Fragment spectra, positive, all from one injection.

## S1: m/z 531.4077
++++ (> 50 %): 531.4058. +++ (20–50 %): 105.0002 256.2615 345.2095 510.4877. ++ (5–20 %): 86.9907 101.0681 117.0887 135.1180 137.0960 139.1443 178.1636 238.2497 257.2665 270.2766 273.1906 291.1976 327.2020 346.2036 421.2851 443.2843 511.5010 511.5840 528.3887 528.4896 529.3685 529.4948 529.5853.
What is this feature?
Likely formula C30H58O5S ([M+H]+, ion C30H59O5S+). RT = 9.2 min

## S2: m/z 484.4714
++++ (> 50 %): 466.4625 [C30H60NO2+ (loss of H2O)] 484.4724 [precursor]. +++ (20–50 %): 256.2611 467.4672. ++ (5–20 %): 226.2544 228.2342 238.2517 [C16H32N+] 274.2752 [C16H36NO2+] 275.2737 284.2917 448.4568 449.4530 468.4660 481.5563. + (≤ 5 %): 83.0463 85.1026 95.0848 99.1166 109.1014 115.0787 117.0923 123.1186 200.2011 213.2649 321.2834 449.4071 466.4093 467.3306.
Identity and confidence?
Likely formula C30H61NO3 ([M+H]+, ion C30H62NO3+). A better scan would help confirm this. RT = 9.0 min

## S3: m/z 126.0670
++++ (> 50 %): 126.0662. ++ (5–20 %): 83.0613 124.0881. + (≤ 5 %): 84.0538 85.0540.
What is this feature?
Tentative composition C5H8N3O+. A better scan would help confirm this. RT = 9.4 min

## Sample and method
Sample origin: Homo sapiens
Mass spectrometer: maXis impact HD
Extract: 90% ethanol-water
Material: stool (fecal swab)
Method: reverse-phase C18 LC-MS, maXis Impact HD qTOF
Project: American Gut Phase 1 - Metabolomics
